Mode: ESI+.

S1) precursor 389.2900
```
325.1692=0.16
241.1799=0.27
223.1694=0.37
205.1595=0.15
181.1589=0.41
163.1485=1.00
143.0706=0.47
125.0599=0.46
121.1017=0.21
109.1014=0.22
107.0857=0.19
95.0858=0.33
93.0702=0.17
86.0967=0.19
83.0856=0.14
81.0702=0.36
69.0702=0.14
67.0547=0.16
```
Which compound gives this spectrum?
Small ions: 163.1485 C12H19+, 121.1017 C9H13+, 109.1014 C8H13+, 107.0857 C8H11+, 95.0858 C7H11+, 93.0702 C7H9+, 86.0967 C5H12N+, 83.0856 C6H11+, 81.0702 C6H9+, 69.0702 C5H9+, 67.0547 C5H7+. Often a marker: 86.0967 (leucine or isoleucine immonium); isomers are possible. Eluted at 252 s.

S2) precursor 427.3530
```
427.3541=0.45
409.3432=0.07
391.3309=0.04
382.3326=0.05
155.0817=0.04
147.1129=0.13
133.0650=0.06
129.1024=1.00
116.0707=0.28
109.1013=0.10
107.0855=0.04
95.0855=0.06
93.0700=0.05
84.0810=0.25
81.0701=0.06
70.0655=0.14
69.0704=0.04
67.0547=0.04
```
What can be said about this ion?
A weak lead: FA 18:1;O amide of lysine, C24H46N2O4, [M+H]+. Estimated probability 0.56. Eluted at 236 s.
Peaks:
  70.0655 C4H8N+
  81.0701 C6H9+
  84.0810 C5H10N+
  93.0700 C7H9+
  95.0855 C7H11+
  109.1013 C8H13+
  116.0707 C5H10NO2+
  129.1024 C6H13N2O+
  133.0650 C9H9O+
  147.1129 C6H15N2O2+
  155.0817 C7H11N2O2+
  382.3326 C23H44NO3+ loss of CH3NO
  391.3309 C24H43N2O2+ loss of 2 H2O
  409.3432 C24H45N2O3+ loss of H2O
  427.3541 C24H47N2O4+ (precursor)

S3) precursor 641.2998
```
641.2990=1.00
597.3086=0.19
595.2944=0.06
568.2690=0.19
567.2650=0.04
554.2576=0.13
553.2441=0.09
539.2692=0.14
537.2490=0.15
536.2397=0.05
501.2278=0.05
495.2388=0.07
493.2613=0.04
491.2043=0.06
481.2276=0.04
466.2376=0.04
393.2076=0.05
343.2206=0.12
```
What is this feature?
Neutral losses: CO2 to 597.3086, CH2O2 to 595.2944. Eluted at 273 s.

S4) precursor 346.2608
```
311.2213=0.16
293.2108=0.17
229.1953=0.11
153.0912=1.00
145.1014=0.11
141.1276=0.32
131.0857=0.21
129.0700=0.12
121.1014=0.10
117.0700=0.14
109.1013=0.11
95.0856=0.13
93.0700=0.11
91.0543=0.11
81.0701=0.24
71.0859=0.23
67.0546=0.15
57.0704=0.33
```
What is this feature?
Best ion formula, uncertain: C18H36NO5+. This ion alone may not settle the call. Estimated probability 0.87. Eluted at 246 s.
Peaks:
  57.0704 C4H9+
  67.0546 C5H7+
  71.0859 C5H11+
  81.0701 C6H9+
  91.0543 C7H7+
  93.0700 C7H9+
  95.0856 C7H11+
  109.1013 C8H13+
  117.0700 C9H9+
  121.1014 C9H13+
  129.0700 C10H9+
  131.0857 C10H11+
  141.1276 C9H17O+
  145.1014 C11H13+
  153.0912 C9H13O2+ loss of C9H23NO3
  229.1953 C17H25+ loss of CH11NO5
  293.2108 C18H29O3+ loss of 2 H2O + NH3
  311.2213 C18H31O4+ loss of H2O + NH3

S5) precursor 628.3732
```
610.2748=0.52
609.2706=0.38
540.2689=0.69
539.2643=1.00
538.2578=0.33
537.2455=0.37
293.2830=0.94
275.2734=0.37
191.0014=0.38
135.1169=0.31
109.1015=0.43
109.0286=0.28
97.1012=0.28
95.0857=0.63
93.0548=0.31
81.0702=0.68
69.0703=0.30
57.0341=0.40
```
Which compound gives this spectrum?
Small ions: 135.1169 C10H15+, 109.1015 C8H13+, 97.1012 C7H13+, 95.0857 C7H11+, 93.0548 C3H9O3+, 81.0702 C6H9+, 69.0703 C5H9+, 57.0341 C3H5O+. Eluted at 265 s.

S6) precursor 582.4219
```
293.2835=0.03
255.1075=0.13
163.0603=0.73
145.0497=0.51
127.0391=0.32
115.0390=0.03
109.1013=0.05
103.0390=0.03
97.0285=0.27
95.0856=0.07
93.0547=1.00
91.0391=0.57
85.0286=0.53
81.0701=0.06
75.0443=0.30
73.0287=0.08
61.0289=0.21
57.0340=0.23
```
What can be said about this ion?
Small ions: 95.0856 C7H11+, 93.0547 C3H9O3+, 91.0391 C3H7O3+, 85.0286 C4H5O2+, 81.0701 C6H9+, 75.0443 C3H7O2+, 73.0287 C3H5O2+, 61.0289 C2H5O2+, 57.0340 C3H5O+. Eluted at 248 s.

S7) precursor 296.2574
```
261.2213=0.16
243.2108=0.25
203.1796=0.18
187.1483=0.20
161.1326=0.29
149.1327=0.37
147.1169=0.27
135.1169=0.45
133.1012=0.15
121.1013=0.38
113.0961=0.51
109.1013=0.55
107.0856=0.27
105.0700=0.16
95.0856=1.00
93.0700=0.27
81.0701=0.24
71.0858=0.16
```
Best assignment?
Best ion formula, uncertain: C18H34NO2+. Estimated probability 0.84. Eluted at 270 s.
Peaks:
  71.0858 C5H11+
  81.0701 C6H9+
  93.0700 C7H9+
  95.0856 C7H11+
  105.0700 C8H9+ loss of C10H25NO2
  107.0856 C8H11+ loss of C10H23NO2
  109.1013 C8H13+ loss of C10H21NO2
  113.0961 C7H13O+ loss of C11H21NO
  121.1013 C9H13+ loss of C9H21NO2
  133.1012 C10H13+ loss of C8H21NO2
  135.1169 C10H15+ loss of C8H19NO2
  147.1169 C11H15+ loss of C7H19NO2
  149.1327 C11H17+ loss of C7H17NO2
  161.1326 C12H17+ loss of C6H17NO2
  203.1796 C15H23+ loss of C3H11NO2
  243.2108 C18H27+ loss of 2 H2O + NH3
  261.2213 C18H29O+ loss of H2O + NH3

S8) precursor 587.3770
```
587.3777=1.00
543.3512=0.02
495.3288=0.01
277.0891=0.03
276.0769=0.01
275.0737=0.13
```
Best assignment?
Ranked ion formulas (unconfirmed): C35H55O5S+ 0.19. Eluted at 248 s.

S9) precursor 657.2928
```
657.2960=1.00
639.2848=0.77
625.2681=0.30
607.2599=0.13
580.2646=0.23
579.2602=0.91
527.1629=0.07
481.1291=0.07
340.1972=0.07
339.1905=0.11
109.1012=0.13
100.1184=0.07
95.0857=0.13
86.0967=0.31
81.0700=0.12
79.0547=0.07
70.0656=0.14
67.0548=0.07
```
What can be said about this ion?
Likely formula C36H40N4O8 ([M+H]+, ion C36H41N4O8+). Estimated probability 0.82. Eluted at 252 s.
Peaks:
  67.0548 C5H7+
  70.0656 C4H8N+
  79.0547 C6H7+
  81.0700 C6H9+
  86.0967 C5H12N+
  95.0857 C7H11+
  109.1012 C8H13+
  339.1905 C17H27N2O5+
  340.1972 C14H30NO8+
  481.1291 C29H21O7+ loss of C7H20N4O
  579.2602 C34H35N4O5+ loss of C2H6O3
  607.2599 C35H35N4O6+ loss of CH6O2
  625.2681 C35H37N4O7+ loss of CH4O
  639.2848 C36H39N4O7+ loss of H2O
  657.2960 C36H41N4O8+ (precursor)
Candidates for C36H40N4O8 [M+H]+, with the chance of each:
  Cc1c2[nH]c(c1CCC(=O)O)C=c1[nH]c(c(CCC(=O)O)c1C)=Cc1[nH]c(c(CCC(=O)O)c1C)C=c1[nH]c(c(CCC(=O)O)c1C)=C2 21%
  C=CC1=C(C)C(=CC2=NC(=C3c4[nH]c(Cc5[nH]c(C=O)c(C=O)c5CC)c(C)c4C(O)C3C(=O)OC)C(CCC(=O)OC)C2C)NC1=O (in silico) 3%
  C=CC1=C(C)C(=CC2=NC(=C3c4[nH]c(Cc5[nH]c(C(=O)O)c(C)c5CC)c(C)c4C(=O)C3C(=O)OC)C(CCC(=O)OC)C2C)NC1=O (in silico) 3%
  none of these 73%

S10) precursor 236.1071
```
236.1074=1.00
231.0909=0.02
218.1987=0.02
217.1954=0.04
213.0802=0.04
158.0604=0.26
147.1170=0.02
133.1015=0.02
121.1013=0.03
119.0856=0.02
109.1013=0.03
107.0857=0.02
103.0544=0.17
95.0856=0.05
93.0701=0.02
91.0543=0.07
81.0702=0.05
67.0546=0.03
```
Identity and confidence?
Likely formula C16H13NO ([M+H]+, ion C16H14NO+). Estimated probability 0.79. Eluted at 247 s.
Peaks:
  67.0546 C5H7+ loss of C11H7NO
  81.0702 C6H9+ loss of C10H5NO
  91.0543 C7H7+ loss of C9H7NO
  93.0701 C7H9+ loss of C9H5NO
  103.0544 C8H7+ loss of C8H7NO
  158.0604 C10H8NO+ loss of C6H6
  236.1074 C16H14NO+ (precursor)

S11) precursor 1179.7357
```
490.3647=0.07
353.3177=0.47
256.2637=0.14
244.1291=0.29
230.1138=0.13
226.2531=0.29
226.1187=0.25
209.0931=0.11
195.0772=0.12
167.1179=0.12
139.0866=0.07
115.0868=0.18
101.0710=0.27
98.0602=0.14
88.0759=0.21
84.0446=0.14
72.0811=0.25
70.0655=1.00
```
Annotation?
Small ions: 115.0868 C5H11N2O+, 101.0710 C4H9N2O+, 88.0759 C4H10NO+, 84.0446 C4H6NO+, 72.0811 C4H10N+, 70.0655 C4H8N+. Often a marker: 70.0655 (proline immonium); isomers are possible. Eluted at 235 s.

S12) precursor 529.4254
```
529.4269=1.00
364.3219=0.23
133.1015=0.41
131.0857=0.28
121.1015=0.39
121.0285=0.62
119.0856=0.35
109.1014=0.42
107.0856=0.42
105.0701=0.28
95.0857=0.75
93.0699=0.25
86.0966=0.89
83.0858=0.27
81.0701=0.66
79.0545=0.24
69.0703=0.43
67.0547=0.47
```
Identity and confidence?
Small ions: 133.1015 C10H13+, 131.0857 C10H11+, 121.1015 C9H13+, 119.0856 C9H11+, 109.1014 C8H13+, 107.0856 C8H11+, 105.0701 C8H9+, 95.0857 C7H11+, 93.0699 C7H9+, 86.0966 C5H12N+, 83.0858 C6H11+, 81.0701 C6H9+, 79.0545 C6H7+, 69.0703 C5H9+, 67.0547 C5H7+. Often a marker: 86.0966 (leucine or isoleucine immonium); isomers are possible. Eluted at 249 s.

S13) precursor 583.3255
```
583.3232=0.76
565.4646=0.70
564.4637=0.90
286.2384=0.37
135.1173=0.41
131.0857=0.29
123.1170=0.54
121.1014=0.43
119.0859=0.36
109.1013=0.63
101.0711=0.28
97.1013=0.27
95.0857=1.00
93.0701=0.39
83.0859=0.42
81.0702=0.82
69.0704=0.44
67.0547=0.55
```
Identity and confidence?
Small ions: 135.1173 C10H15+, 131.0857 C10H11+, 123.1170 C9H15+, 121.1014 C9H13+, 119.0859 C9H11+, 109.1013 C8H13+, 101.0711 C4H9N2O+, 97.1013 C7H13+, 95.0857 C7H11+, 93.0701 C7H9+, 83.0859 C6H11+, 81.0702 C6H9+, 69.0704 C5H9+, 67.0547 C5H7+. Eluted at 266 s.

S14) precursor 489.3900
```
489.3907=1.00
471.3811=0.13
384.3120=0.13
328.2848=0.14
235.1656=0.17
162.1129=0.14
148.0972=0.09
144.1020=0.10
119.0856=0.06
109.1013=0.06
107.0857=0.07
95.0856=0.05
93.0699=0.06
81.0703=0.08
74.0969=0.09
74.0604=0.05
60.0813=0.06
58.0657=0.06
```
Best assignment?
Best ion formula, uncertain: C26H53N2O6+. Estimated probability 0.83. Eluted at 240 s.
Peaks:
  58.0657 C3H8N+
  60.0813 C3H10N+
  74.0604 C3H8NO+
  74.0969 C4H12N+
  81.0703 C6H9+
  93.0699 C7H9+
  95.0856 C7H11+
  107.0857 C8H11+
  109.1013 C8H13+
  119.0856 C9H11+
  144.1020 C7H14NO2+
  148.0972 C6H14NO3+
  162.1129 C7H16NO3+
  235.1656 C10H23N2O4+
  328.2848 C19H38NO3+ loss of C7H15NO3
  384.3120 C22H42NO4+ loss of C4H11NO2
  471.3811 C26H51N2O5+ loss of H2O
  489.3907 C26H53N2O6+ (precursor)

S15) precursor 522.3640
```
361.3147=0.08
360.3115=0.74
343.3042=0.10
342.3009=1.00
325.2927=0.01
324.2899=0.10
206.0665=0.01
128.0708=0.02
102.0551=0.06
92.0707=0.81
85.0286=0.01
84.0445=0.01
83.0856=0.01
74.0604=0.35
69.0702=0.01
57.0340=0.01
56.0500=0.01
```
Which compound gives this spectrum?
A weak lead: HexCer 20:0;O3, C26H51NO9, [M+H]+. Estimated probability 0.68. Eluted at 249 s.
Peaks:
  74.0604 C3H8NO+
  92.0707 C3H10NO2+
  102.0551 C4H8NO2+
  324.2899 C20H38NO2+ loss of C6H14O7
  342.3009 C20H40NO3+ loss of C6H12O6
  360.3115 C20H42NO4+ loss of C6H10O5

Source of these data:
Source given for the study: environmental samples
Acquired on: Q Exactive
Preparation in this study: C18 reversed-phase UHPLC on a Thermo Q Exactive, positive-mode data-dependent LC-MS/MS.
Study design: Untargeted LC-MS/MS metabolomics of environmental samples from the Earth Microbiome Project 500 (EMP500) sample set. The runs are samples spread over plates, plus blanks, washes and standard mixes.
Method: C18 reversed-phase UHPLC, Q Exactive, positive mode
Title: EMP 500 Metabolomics
